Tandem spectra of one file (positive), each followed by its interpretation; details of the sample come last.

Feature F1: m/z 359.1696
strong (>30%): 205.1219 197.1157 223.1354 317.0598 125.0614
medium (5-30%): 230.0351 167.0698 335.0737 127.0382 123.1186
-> Ion formula probably C17H27O8+. This scan alone may not settle the call. Some main peaks are unassigned, so the spectrum may be mixed. It comes off at 117 s.

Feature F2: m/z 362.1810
strong (>30%): 223.1345 [C13H19O3+ (C3H9NO5 lost)] 205.1225 [C13H17O2+ (C3H11NO6 lost)] 167.0701 [C9H11O3+ (C7H17NO5 lost)] 159.1178 [C12H15+]
medium (5-30%): 123.1192 224.1364 177.1274 [C12H17O+ (C4H11NO7 lost)] 309.1327 [C16H21O6+ (2 H2O + NH3 lost)] 187.1159 211.0608
-> Likely formula C16H24O8 ([M+NH4]+, ion C16H28NO8+). Estimated probability 0.85. It comes off at 118 s.

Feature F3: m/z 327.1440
strong (>30%): 205.1225 [C13H17O2+ (C3H6O5 lost)] 167.0713 [C9H11O3+ (C7H12O4 lost)] 223.1341 [C13H19O3+ (C3H4O4 lost)] 149.0602 [C9H9O2+ (C7H14O5 lost)] 159.1180 [C12H15+ (C4H8O7 lost)]
medium (5-30%): 224.1346 121.0645 [C8H9O+] 206.1269 123.0451 [C7H7O2+] 163.0763 [C10H11O2+ (C6H12O5 lost)]
-> Ion formula probably C16H23O7+. Estimated probability 0.74. It comes off at 119 s.

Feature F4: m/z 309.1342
strong (>30%): 205.1231 [C13H17O2+ (C3H4O4 lost)] 159.1175 [C12H15+ (C4H6O6 lost)] 177.0561 [C10H9O3+ (C6H12O3 lost)] 123.0436 [C7H7O2+ (C9H14O4 lost)]
medium (5-30%): 149.0588 105.0373 121.1002 117.0712 [C9H9+ (C7H12O6 lost)] 95.0870 163.1109
-> Ion formula probably C16H21O6+. Estimated probability 0.82. It comes off at 119 s.
Structure candidates for C16H20O6 [M+H]+, most likely first: CCCCCC1(c2ccc(O)c(OC)c2)OC(=O)CC(=O)O1, p=0.10; not listed, p=0.90

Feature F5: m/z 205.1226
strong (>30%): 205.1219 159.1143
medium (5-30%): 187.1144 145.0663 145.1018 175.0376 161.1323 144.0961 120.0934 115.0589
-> Likely formula C13H16O2 ([M+H]+, ion C13H17O2+). It comes off at 119 s.

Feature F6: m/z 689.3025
strong (>30%): 223.1328 [C13H19O3+] 205.1233 [C13H17O2+] 441.2012 [C18H33O12+] 159.1166 [C12H15+] 309.1359 [C16H21O6+]
medium (5-30%): 224.1311 123.1160 442.2049 152.0688 345.1102
-> Ion formula probably C32H49O16+. Estimated probability 0.84. It comes off at 120 s.

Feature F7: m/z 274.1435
strong (>30%): 274.1437 [precursor] 256.1317 202.0869 [C12H12NO2+ (C4H8O lost)] 172.0770 [C11H10NO+ (C5H10O2 lost)]
medium (5-30%): 144.0807 [C10H10N+ (C6H10O3 lost)] 226.0871 [C14H12NO2+ (C2H8O lost)] 203.0898 224.1059 207.0719 265.0581
-> Ion formula probably C16H20NO3+. This scan alone may not settle the call. Estimated probability 0.83. It comes off at 121 s.
Structure candidates, most likely first: Edulinine, COc1c(CC(O)C(C)(C)O)c(=O)n(C)c2ccccc12 as [M+H-H2O]+, p=0.21; OC1CCC23CCN(Cc4cc5c(cc42)OCO5)C3C1 as [M+H]+, p=0.04; not listed, p=0.75

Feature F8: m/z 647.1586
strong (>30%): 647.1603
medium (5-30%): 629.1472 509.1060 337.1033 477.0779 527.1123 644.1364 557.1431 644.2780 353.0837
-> The ion is C28H32NaO16+. It comes off at 125 s.

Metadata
Organism or sample type: Citrus sinensis
MS platform: maXis 4G
Preparation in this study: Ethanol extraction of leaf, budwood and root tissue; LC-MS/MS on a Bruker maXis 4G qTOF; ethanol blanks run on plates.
Material: Leaf
Health: Non-Survivor
Strain: Ruby Red scion
Genotype: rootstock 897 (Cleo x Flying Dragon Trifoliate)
Setting: orchard grove
Disease rating: 1
Extract: ethanol
Title: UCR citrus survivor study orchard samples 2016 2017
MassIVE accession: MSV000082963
